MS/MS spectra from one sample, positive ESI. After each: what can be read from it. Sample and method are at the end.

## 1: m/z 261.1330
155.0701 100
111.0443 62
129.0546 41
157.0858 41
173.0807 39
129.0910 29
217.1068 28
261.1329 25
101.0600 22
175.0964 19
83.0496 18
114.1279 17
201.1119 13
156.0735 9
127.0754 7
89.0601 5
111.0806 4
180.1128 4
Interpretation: Best ion formula, uncertain: C12H21O6+. (p = 0.55). It comes off at 3.1 min.
Peak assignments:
- 261.1329 precursor
- 217.1068 C10H17O5+ (C2H4O lost)
- 201.1119 C10H17O4+ (C2H4O2 lost)
- 175.0964 C8H15O4+ (C4H6O2 lost)
- 173.0807 C8H13O4+ (C4H8O2 lost)
- 157.0858 C8H13O3+
- 129.0910 C7H13O2+
- 129.0546 C6H9O3+
- 127.0754 C7H11O2+
- 111.0806 C7H11O+
- 111.0443 C6H7O2+
- 101.0600 C5H9O2+
- 89.0601 C4H9O2+
- 83.0496 C5H7O+

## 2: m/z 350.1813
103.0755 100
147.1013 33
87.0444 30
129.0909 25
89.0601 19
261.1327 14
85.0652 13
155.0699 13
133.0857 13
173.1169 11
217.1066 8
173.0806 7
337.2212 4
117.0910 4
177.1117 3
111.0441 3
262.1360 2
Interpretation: C15H28NO8+; most likely C15H24O8 as [M+NH4]+. No structure assigned. A better scan would help confirm this. (p = 0.92). It comes off at 3.1 min.
Peak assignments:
- 261.1327 C12H21O6+ (C3H7NO2 lost)
- 217.1066 C10H17O5+
- 173.1169 C9H17O3+
- 173.0806 C8H13O4+
- 147.1013 C7H15O3+
- 133.0857 C6H13O3+
- 129.0909 C7H13O2+
- 103.0755 C5H11O2+
- 89.0601 C4H9O2+
- 87.0444 C4H7O2+
- 85.0652 C5H9O+

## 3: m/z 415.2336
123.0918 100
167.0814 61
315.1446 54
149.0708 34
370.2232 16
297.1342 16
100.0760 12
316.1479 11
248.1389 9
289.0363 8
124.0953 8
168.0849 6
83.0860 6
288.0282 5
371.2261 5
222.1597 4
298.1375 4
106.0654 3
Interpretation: Best ion formula, uncertain: C22H31N4O4+. (p = 0.78). It comes off at 3.2 min.
Peak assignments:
- 315.1446 C16H19N4O3+
- 297.1342 C16H17N4O2+
- 248.1389 C13H18N3O2+
- 222.1597 C12H20N3O+
- 167.0814 C8H11N2O2+
- 149.0708 C8H9N2O+
- 123.0918 C7H11N2+
- 100.0760 C5H10NO+
- 83.0860 C6H11+

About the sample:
Organism or sample type: Homo sapiens
MS platform: Q Exactive
Preparation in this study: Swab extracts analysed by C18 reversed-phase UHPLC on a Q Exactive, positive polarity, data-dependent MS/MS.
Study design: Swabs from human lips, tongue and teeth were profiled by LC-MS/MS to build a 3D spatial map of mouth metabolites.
Material: mouth swab
Method: C18 RP-UHPLC, Q Exactive, positive mode
Title: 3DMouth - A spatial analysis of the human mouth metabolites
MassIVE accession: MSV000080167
